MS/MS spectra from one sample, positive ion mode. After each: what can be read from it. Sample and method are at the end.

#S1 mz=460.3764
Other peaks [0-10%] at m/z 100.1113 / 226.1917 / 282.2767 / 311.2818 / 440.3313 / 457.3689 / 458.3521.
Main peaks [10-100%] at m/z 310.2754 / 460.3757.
Best ion formula, uncertain: C27H51NNaO3+. Another ion of the same compound would help confirm this. (p = 0.82). Observed at 475 s.

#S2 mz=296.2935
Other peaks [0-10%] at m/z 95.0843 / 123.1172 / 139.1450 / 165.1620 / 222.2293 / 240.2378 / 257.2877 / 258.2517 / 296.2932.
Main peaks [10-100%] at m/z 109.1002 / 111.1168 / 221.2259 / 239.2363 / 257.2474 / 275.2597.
Low-mass fragments fit 123.1172 C9H15+, 111.1168 C8H15+. Observed at 512 s.

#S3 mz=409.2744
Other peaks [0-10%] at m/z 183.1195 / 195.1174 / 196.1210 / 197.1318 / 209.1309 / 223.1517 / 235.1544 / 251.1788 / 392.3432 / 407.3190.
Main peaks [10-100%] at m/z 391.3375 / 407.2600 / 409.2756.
Best ion formula, uncertain: C27H37O3+. Observed at 520 s.

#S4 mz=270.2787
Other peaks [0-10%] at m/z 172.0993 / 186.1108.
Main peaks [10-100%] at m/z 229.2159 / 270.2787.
Best ion formula, uncertain: C17H36NO+. Observed at 524 s.

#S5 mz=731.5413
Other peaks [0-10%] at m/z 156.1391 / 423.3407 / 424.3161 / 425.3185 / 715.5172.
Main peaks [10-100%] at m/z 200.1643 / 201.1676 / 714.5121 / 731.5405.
Neutral losses: NH3 to 714.5121. Low-mass fragments fit 156.1391 C9H18NO+. Observed at 545 s.

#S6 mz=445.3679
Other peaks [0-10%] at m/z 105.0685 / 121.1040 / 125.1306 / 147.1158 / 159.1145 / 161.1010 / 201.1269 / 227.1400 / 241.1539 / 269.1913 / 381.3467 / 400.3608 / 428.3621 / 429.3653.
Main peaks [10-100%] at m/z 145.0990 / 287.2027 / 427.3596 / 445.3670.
Ion formula C29H49O3+; adduct and structure open. Observed at 551 s.

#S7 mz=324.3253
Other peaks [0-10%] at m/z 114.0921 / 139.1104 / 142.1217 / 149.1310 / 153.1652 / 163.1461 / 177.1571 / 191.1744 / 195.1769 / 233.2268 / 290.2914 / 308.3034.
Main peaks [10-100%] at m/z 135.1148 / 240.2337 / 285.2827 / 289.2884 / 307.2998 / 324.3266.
Likely the lipid FA 21:1 amide (C21H41NO, [M+H]+). Observed at 575 s.

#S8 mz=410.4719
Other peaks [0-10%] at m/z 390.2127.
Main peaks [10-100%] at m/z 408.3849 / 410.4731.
Best ion formula, uncertain: C28H60N+. This scan alone may not settle the call. Observed at 586 s.

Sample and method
Organism: Cyanobacteria
Acquired on: maXis
Study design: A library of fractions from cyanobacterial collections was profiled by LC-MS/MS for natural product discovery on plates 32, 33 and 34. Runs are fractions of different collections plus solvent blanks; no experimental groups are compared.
Project: Cyanobacteria Plate 32 33 34
Tags: cyanobacterial extracts
